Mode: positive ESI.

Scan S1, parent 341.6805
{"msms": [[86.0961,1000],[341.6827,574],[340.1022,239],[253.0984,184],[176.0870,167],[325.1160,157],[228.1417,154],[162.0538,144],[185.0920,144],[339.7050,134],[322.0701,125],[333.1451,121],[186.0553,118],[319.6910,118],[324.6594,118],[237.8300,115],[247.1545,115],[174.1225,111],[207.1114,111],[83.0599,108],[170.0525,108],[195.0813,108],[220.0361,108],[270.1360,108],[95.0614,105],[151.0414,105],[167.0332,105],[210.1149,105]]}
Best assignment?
By mass alone: 95.0614 C5H7N2+, 86.0961 C5H12N+. Possible markers: 86.0961 (leucine or isoleucine immonium). tR 2.0 min.

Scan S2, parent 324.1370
{"msms": [[280.1643,1000,"C14H22N3O3+ loss of CS"],[306.1271,714,"C15H20N3O2S+ loss of H2O"],[175.0868,696,"C10H11N2O+ loss of C5H11NO2S"],[324.1390,643,"C15H22N3O3S+ (precursor)"],[106.0665,634,"C7H8N+"],[282.0444,634],[322.1413,518],[174.0608,464],[215.1135,455],[222.1158,455],[147.0924,446,"C9H11N2+ loss of C6H11NO3S"],[131.0831,384],[292.6815,384],[299.1239,375],[274.0601,366],[185.0588,357,"C12H9O2+ loss of C3H13N3OS"],[157.0806,339,"C7H13N2S+ loss of C8H9NO3"],[166.0869,339,"C9H12NO2+ loss of C6H10N2OS"],[274.1699,339],[127.0413,330],[183.1482,330,"C10H19N2O+ loss of C5H3NO2S"],[322.1161,321],[87.0556,313,"C3H7N2O+"],[191.0858,313,"C7H15N2O2S+ loss of C8H7NO"],[86.0966,304,"C5H12N+"],[135.1210,304],[179.1323,304],[132.0651,294,"C5H10NO3+ loss of C10H12N2S"]]}
Which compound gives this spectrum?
Best ion formula, uncertain: C15H22N3O3S+. This scan alone may not settle the call. tR 2.1 min.
Chance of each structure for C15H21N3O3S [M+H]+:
- CC1(C)SC(CNC(=O)C(N)c2ccccc2)NC1C(=O)O 0.27
- something else 0.73

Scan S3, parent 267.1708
{"msms": [[267.1696,1000,"C14H23N2O3+ (precursor)"],[137.0587,619,"C8H9O2+ loss of C6H14N2O"],[250.1448,512,"C14H20NO3+ loss of NH3"],[116.0698,255,"C5H10NO2+ loss of C9H13NO"],[120.0825,217],[239.0228,129],[161.1078,105,"C10H13N2+ loss of C4H10O3"],[86.0966,102,"C5H12N+ loss of C9H11NO3"],[175.0700,99],[129.0749,96],[220.0698,96],[142.1219,86,"C8H16NO+ loss of C6H7NO2"],[208.0818,86],[150.0355,83],[175.1186,83],[246.0631,80],[143.0697,78,"C7H11O3+ loss of C7H12N2"],[158.0478,78],[124.0782,75],[131.0502,75,"C9H7O+ loss of C5H16N2O2"],[161.0636,75],[182.1041,75],[192.0699,75],[208.1022,75],[153.1046,70],[248.1049,70],[165.0840,67],[250.0618,67]]}
Which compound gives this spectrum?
C14H23N2O3+; most likely C14H22N2O3 as [M+H]+. No structure assigned. tR 1.8 min.
Chance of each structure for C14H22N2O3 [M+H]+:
- COc1cc(CCC(=O)NCCCCN)ccc1O 0.11
- something else 0.89

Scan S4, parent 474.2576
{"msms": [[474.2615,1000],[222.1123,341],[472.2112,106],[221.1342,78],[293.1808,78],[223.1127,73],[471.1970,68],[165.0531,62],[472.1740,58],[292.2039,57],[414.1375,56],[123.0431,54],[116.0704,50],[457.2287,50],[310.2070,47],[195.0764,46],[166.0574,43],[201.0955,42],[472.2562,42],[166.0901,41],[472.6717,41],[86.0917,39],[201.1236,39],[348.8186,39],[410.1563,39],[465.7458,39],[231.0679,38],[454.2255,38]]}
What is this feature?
Losses from the precursor: NH3 to 457.2287. By mass alone: 116.0704 C5H10NO2+. tR 2.2 min.

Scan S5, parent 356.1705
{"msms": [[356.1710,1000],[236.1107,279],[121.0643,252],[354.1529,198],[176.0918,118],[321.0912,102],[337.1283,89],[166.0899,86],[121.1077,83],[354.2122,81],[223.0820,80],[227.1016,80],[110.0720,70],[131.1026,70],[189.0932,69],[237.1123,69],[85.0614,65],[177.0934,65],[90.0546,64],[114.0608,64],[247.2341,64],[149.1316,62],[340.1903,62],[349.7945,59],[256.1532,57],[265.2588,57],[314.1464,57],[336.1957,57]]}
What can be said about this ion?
By mass alone: 90.0546 C3H8NO2+. tR 1.9 min.

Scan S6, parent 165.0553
{"msms": [[165.0560,1000,"C9H9O3+ (precursor)"],[137.0612,483,"C8H9O2+ loss of CO"],[138.0628,106],[123.0473,70],[125.9860,66],[112.0433,60],[162.0544,50],[143.1131,46],[121.0993,39],[124.0396,39],[107.0844,36],[153.0442,36],[102.9714,32],[123.0243,31],[160.0732,31],[107.0507,27,"C7H7O+ loss of C2H2O2"],[146.0147,27],[147.0529,24]]}
Which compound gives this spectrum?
Ion formula C9H9O3+; adduct and structure open. This scan alone may not settle the call. tR 1.9 min.

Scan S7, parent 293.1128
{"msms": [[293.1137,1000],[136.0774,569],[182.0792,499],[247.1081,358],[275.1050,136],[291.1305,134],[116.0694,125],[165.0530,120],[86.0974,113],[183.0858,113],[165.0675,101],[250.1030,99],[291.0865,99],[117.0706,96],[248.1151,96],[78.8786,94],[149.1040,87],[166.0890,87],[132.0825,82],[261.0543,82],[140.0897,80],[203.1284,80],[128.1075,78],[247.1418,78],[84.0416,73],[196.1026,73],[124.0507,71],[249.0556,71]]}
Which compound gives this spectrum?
Best ion formula, uncertain: C14H17N2O5+. tR 1.9 min.

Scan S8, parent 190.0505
{"msms": [[190.0508,1000,"C10H8NO3+ (precursor)"],[162.0544,644,"C9H8NO2+ loss of CO"],[144.0436,240,"C9H6NO+ loss of CH2O2"],[167.9715,86],[187.1161,38],[130.0658,36],[132.0418,36],[155.0616,36],[120.0203,34],[95.0621,33],[167.1169,33],[128.0742,31],[116.0527,30],[164.0592,30],[112.0863,29],[162.0251,29],[146.0612,28,"C9H8NO+ loss of CO2"],[98.0953,27],[171.1159,26],[112.0143,24],[187.0362,23],[176.0350,22],[163.0604,21],[183.0302,17],[95.0873,14],[123.9638,13]]}
What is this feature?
C10H8NO3+; most likely C10H7NO3 as [M+H]+. No structure assigned. This scan alone may not settle the call. tR 1.9 min.
Chance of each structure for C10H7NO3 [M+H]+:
- Kynurenic acid, O=C(O)c1cc(=O)c2ccccc2[nH]1 0.28
- 8-hydroxy-2-quinolinecarboxylic acid, O=C(O)c1ccc2cccc(O)c2n1 0.08
- something else 0.64

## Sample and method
Species: Mus musculus
Acquired on: maXis
Study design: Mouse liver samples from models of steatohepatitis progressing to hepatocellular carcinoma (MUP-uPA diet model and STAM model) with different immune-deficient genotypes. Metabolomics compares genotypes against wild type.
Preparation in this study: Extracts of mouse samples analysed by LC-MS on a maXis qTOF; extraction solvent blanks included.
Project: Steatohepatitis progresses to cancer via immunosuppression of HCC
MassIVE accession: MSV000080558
